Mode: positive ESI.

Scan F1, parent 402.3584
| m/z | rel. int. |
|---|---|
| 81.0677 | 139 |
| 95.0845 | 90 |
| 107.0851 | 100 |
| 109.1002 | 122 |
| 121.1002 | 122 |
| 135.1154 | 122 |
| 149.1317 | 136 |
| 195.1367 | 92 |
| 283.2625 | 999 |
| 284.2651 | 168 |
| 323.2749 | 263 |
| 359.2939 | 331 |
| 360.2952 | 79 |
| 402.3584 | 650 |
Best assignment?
Tentatively 2-hexadecanoyloxyethyl-bis(2-hydroxyethyl)-methylazanium, CCCCCCCCCCCCCCCC(=O)OCC[N+](C)(CCO)CCO or a related isomer (C23H48NO4, [M]+). This scan alone may not settle the call. tR 313 s.
Peak assignments: 95.0845 C7H11+; 107.0851 C8H11+; 109.1002 C8H13+; 121.1002 C9H13+; 135.1154 C10H15+; 149.1317 C11H17+; 195.1367 C12H19O2+; 283.2625 C18H35O2+; 402.3584 C23H48NO4+ (precursor)
Chance of each structure: 2-hexadecanoyloxyethyl-bis(2-hydroxyethyl)-methylazanium, CCCCCCCCCCCCCCCC(=O)OCC[N+](C)(CCO)CCO as [M]+, p=64%; 2-[2-[2-(methylamino)ethoxy]ethoxy]ethyl hexadecanoate, CCCCCCCCCCCCCCCC(=O)OCCOCCOCCNC as [M+H]+, p=3%; not listed, p=33%

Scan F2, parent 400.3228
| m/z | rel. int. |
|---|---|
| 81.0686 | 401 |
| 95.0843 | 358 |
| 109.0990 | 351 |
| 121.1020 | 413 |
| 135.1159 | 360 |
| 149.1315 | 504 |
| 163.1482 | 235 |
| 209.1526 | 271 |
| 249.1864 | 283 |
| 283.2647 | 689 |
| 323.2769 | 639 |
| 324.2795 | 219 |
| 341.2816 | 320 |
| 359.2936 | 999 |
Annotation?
Composition C26H42NO2+; not identified further. This scan alone may not settle the call. tR 315 s.

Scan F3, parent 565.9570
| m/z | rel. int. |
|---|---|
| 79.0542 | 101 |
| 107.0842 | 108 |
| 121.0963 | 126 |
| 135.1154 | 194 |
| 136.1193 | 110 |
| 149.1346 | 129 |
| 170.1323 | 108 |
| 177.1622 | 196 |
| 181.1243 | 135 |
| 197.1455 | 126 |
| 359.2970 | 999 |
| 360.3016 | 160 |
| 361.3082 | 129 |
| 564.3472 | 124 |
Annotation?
Fragments with one fitting formula: 135.1154 C10H15+, 121.0963 C4H13N2O2+, 107.0842 C8H11+, 79.0542 C6H7+. No formula scored well. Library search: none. tR 316 s.

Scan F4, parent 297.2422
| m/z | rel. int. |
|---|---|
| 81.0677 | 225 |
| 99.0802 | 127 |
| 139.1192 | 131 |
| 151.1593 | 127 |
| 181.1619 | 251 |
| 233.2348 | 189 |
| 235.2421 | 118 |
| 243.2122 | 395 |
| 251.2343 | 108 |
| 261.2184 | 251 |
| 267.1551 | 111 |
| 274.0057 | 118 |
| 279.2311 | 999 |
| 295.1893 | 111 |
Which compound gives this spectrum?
Composition C18H33O3+; not identified further. tR 319 s.

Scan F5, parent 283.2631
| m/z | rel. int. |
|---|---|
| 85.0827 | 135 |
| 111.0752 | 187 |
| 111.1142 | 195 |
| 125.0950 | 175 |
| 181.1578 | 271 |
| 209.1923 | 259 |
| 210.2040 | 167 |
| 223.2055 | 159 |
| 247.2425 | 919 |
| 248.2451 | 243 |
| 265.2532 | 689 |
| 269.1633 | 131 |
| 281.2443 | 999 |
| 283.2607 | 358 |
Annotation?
C18H35O2+; most likely C18H34O2 as [M+H]+. No structure assigned. tR 323 s.

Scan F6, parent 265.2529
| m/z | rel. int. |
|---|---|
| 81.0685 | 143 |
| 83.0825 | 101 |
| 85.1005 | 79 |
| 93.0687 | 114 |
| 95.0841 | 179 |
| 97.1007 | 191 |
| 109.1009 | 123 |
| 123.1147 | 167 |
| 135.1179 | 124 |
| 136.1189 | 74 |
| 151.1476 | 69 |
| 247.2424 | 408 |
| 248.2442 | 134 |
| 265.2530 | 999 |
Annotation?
Composition C18H33O+; not identified further. This scan alone may not settle the call. tR 328 s.

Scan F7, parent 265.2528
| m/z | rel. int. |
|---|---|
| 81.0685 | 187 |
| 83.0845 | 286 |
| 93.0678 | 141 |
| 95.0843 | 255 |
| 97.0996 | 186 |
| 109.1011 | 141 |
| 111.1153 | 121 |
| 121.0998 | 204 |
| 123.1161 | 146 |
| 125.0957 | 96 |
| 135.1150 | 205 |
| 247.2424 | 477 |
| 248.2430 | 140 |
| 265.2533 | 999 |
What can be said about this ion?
Fragments with one fitting formula: 125.0957 C8H13O+, 123.1161 C9H15+, 121.0998 C9H13+, 111.1153 C8H15+, 109.1011 C8H13+, 97.0996 C7H13+, 95.0843 C7H11+, 83.0845 C6H11+. No formula scored well. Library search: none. tR 328 s.

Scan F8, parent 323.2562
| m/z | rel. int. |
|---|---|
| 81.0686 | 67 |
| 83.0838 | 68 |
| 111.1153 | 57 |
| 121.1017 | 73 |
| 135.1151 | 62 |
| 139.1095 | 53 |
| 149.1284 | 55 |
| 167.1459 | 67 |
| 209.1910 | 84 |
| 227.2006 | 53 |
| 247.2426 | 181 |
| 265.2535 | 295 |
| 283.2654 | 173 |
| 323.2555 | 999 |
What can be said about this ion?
Ion formula probably C20H35O3+. This scan alone may not settle the call. tR 328 s.

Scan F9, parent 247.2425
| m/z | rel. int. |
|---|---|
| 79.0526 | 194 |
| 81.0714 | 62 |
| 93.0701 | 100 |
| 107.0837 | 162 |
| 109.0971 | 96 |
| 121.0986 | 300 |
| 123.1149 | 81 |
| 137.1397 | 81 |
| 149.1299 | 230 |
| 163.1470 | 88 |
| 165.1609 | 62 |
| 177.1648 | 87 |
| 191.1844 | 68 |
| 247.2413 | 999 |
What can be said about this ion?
Composition C18H31+; not identified further. This scan alone may not settle the call. tR 329 s.

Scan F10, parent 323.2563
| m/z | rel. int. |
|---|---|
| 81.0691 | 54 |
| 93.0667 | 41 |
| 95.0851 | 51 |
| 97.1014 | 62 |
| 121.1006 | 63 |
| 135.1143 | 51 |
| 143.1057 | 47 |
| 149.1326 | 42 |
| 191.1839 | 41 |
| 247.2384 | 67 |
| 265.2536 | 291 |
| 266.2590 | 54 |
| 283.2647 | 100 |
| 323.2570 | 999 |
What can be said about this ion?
Fragments with one fitting formula: 149.1326 C11H17+, 121.1006 C9H13+, 97.1014 C7H13+, 95.0851 C7H11+, 81.0691 C6H9+. No formula scored well. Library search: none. tR 329 s.

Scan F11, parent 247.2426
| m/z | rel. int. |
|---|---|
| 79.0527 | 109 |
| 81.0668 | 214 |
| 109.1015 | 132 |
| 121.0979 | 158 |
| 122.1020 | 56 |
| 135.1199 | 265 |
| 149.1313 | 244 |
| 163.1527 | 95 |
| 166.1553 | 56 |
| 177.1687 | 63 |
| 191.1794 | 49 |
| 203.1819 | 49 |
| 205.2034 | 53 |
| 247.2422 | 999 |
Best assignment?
Ion formula probably C18H31+. tR 330 s.

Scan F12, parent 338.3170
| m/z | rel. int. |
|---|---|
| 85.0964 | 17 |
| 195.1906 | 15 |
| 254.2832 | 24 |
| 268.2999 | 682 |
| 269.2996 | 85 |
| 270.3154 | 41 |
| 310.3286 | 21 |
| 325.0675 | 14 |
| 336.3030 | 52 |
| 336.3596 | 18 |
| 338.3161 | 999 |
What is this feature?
Candidate ion formulas, none certain: C20H40N3O+, score 0.09. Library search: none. tR 332 s.

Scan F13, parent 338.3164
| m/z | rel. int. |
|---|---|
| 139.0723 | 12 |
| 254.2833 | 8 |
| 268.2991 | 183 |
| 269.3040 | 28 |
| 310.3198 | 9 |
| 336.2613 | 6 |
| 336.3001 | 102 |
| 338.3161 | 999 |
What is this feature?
Candidate ion formulas, none certain: C20H40N3O+, score 0.70. The first would be C20H39N3O as [M+H]+. If C20H40N3O+: main product ions: 310.3198 C19H40N3+, 268.2991 C18H38N+, 254.2833 C17H36N+. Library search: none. tR 333 s.

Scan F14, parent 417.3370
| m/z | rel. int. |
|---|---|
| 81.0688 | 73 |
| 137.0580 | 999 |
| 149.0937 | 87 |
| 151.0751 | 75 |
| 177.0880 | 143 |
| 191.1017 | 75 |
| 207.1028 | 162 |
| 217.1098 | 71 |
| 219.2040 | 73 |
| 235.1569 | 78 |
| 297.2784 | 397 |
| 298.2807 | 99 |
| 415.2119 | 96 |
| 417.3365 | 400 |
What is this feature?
Ion formula probably C27H45O3+. tR 333 s.
Peak assignments: 81.0688 C6H9+; 137.0580 C8H9O2+; 151.0751 C9H11O2+; 297.2784 C19H37O2+; 417.3365 C27H45O3+ (precursor)

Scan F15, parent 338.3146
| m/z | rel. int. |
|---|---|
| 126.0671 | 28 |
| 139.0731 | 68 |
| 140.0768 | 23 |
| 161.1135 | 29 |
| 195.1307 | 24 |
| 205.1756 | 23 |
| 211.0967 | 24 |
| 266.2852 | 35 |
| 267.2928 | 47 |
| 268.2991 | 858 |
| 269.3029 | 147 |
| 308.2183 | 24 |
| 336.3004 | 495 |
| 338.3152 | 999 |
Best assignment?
Candidate ion formulas, none certain: C20H40N3O+, score 0.09. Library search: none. tR 335 s.

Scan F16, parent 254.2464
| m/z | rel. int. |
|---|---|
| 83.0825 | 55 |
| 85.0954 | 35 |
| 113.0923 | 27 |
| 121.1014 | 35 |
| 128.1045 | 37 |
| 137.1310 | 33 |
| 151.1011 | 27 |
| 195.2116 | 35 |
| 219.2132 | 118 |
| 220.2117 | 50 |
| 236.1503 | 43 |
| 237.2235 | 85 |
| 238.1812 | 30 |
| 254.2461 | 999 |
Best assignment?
Ion formula probably C16H32NO+. This scan alone may not settle the call. tR 335 s.

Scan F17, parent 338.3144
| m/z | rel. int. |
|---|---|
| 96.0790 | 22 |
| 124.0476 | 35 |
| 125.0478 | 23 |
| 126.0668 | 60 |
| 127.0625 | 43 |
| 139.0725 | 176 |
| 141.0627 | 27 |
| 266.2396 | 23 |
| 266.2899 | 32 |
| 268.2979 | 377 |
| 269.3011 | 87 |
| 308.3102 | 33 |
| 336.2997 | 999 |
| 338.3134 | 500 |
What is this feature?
Candidate ion formulas, none certain: C20H40N3O+, score 0.09. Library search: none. tR 336 s.

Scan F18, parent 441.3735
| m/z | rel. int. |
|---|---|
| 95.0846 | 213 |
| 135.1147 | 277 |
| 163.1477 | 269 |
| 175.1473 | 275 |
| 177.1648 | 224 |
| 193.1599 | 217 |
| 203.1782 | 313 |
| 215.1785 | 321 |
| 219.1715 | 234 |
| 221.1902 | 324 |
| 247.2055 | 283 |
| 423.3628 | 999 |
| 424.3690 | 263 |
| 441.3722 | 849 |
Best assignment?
Composition C30H49O2+; not identified further. Likely class: Prenol lipids. tR 338 s.
Peak assignments: 95.0846 C7H11+; 163.1477 C12H19+; 175.1473 C13H19+; 203.1782 C15H23+; 215.1785 C16H23+; 247.2055 C17H27O+; 441.3722 C30H49O2+ (precursor)

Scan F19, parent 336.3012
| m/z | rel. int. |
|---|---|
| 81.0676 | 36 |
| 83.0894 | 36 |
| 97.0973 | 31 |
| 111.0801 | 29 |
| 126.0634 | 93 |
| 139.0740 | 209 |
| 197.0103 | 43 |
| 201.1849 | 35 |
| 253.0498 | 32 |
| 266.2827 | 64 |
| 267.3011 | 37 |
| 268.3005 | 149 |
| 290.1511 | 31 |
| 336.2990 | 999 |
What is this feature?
Fragments with one fitting formula: 111.0801 C7H11O+. No formula scored well. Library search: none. tR 339 s.

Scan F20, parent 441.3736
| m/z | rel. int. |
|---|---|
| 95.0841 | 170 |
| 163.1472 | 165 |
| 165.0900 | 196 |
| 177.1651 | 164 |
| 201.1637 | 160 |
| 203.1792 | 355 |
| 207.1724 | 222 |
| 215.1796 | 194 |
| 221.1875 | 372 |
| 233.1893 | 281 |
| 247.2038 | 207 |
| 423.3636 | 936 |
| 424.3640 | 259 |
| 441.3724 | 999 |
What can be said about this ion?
Composition C30H49O2+; not identified further. Likely class: Prenol lipids. tR 339 s.
Peak assignments: 95.0841 C7H11+; 163.1472 C12H19+; 165.0900 C10H13O2+; 201.1637 C15H21+; 203.1792 C15H23+; 207.1724 C14H23O+; 215.1796 C16H23+; 221.1875 C15H25O+; 233.1893 C16H25O+; 247.2038 C17H27O+; 441.3724 C30H49O2+ (precursor)

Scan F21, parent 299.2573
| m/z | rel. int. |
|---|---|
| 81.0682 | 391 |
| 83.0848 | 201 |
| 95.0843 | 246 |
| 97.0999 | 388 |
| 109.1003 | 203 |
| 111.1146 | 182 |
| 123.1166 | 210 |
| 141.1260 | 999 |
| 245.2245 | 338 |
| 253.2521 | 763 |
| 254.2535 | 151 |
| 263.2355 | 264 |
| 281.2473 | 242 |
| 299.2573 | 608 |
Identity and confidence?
C18H35O3+; most likely C18H34O3 as [M+H]+. No structure assigned. Likely class: Fatty Acyls. tR 341 s.
Peak assignments: 83.0848 C6H11+; 95.0843 C7H11+; 97.0999 C7H13+; 109.1003 C8H13+; 123.1166 C9H15+; 141.1260 C9H17O+; 245.2245 C18H29+ (3 H2O lost); 253.2521 C17H33O+ (CH2O2 lost); 263.2355 C18H31O+ (2 H2O lost); 281.2473 C18H33O2+ (H2O lost); 299.2573 C18H35O3+ (precursor)
Chance of each structure for C18H34O3 [M+H]+: 10-Oxooctadecanoic acid, CCCCCCCCC(=O)CCCCCCCCC(=O)O, p=26%; FA 18:1+1O, CCCCCCCCC1OC1CCCCCCCC(=O)O, p=5%; not listed, p=69%

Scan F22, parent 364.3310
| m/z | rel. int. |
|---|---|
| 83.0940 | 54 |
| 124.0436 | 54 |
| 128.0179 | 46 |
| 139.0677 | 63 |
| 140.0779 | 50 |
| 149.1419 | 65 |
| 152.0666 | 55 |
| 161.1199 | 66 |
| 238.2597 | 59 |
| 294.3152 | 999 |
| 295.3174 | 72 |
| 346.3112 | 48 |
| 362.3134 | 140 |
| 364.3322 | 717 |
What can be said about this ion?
Ion formula probably C22H42N3O+. This scan alone may not settle the call. tR 343 s.
Peak assignments: 294.3152 C20H40N+ (C2H2N2O lost); 364.3322 C22H42N3O+ (precursor)

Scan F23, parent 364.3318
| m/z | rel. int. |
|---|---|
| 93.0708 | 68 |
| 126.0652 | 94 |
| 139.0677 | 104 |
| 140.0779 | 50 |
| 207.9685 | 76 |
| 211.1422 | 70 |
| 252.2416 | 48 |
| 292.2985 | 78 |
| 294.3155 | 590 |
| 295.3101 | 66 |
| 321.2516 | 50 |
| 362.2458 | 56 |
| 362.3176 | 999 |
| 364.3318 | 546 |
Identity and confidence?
Ion formula probably C22H42N3O+. This scan alone may not settle the call. tR 344 s.

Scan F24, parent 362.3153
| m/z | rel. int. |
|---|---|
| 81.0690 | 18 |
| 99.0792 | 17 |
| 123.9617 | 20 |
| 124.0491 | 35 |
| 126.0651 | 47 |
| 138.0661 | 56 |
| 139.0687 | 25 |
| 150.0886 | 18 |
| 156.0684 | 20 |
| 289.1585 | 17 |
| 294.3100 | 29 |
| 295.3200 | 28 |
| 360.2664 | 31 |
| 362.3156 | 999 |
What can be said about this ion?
Fragments with one fitting formula: 126.0651 C5H8N3O+, 124.0491 C5H6N3O+, 81.0690 C6H9+. No formula scored well. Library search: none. tR 346 s.

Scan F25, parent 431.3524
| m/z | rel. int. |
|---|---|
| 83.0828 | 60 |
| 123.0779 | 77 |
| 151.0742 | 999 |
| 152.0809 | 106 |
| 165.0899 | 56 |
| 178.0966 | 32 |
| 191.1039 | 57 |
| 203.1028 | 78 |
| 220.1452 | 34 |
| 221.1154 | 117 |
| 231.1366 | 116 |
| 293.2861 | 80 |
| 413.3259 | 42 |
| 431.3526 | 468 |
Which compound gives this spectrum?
Composition C28H47O3+; not identified further. This scan alone may not settle the call. tR 350 s.
Peak assignments: 151.0742 C9H11O2+; 165.0899 C10H13O2+; 221.1154 C13H17O3+; 231.1366 C15H19O2+; 431.3526 C28H47O3+ (precursor)

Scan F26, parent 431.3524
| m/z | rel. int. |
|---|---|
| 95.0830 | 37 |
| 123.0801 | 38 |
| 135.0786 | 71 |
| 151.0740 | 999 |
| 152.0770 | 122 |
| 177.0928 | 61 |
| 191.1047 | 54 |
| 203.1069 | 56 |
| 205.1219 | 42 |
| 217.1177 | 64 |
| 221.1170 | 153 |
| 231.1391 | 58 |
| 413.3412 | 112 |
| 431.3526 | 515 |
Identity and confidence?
C28H47O3+; most likely C28H46O3 as [M+H]+. No structure assigned. Likely class: Prenol lipids. tR 351 s.
Peak assignments: 135.0786 C9H11O+; 151.0740 C9H11O2+; 191.1047 C12H15O2+; 205.1219 C13H17O2+; 221.1170 C13H17O3+; 413.3412 C28H45O2+ (H2O lost); 431.3526 C28H47O3+ (precursor)
Chance of each structure for C28H46O3 [M+H]+: Cc1c(O)cc2c(c1C)OC(C)(C(=O)CCC(C)CCCC(C)CCCC(C)C)CC2 (in silico), p=8%; Cc1c(O)cc2c(c1C)OC(C)(CCCC(C)CCCC(C)CCCC(C)C)CC2=O, p=4%; not listed, p=88%

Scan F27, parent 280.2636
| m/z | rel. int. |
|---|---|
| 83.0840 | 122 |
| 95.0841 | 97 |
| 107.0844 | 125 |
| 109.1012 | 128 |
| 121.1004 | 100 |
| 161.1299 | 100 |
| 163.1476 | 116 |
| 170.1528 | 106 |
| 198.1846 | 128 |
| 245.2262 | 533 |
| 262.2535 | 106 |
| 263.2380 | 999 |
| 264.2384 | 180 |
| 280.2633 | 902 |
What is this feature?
Composition C18H34NO+; not identified further. This scan alone may not settle the call. tR 352 s.

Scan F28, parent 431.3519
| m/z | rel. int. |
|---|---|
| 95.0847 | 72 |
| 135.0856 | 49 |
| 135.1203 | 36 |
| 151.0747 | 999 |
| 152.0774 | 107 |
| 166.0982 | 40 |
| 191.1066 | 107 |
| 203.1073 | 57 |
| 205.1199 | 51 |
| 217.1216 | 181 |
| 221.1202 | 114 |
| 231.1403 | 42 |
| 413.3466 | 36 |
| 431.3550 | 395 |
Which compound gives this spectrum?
Composition C28H47O3+; not identified further. This scan alone may not settle the call. tR 352 s.
Peak assignments: 95.0847 C7H11+; 151.0747 C9H11O2+; 191.1066 C12H15O2+; 205.1199 C13H17O2+; 217.1216 C14H17O2+

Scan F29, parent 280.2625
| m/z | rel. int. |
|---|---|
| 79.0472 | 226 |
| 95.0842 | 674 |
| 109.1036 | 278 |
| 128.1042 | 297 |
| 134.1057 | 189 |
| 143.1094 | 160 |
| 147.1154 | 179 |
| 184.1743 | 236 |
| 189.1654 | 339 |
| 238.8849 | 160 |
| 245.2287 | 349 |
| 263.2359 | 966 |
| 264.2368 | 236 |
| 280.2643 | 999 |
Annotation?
Neutral losses: NH3 to 263.2359. Fragments with one fitting formula: 95.0842 C7H11+. No formula scored well. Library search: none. tR 353 s.

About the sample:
Species: Homo sapiens
MS platform: maXis
Method: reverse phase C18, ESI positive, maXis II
Clinical group: healthy
Material: feces
Extract: methanol-water (1:1)
Title: twin study
Tags: fecal, NAFLD, twins
MassIVE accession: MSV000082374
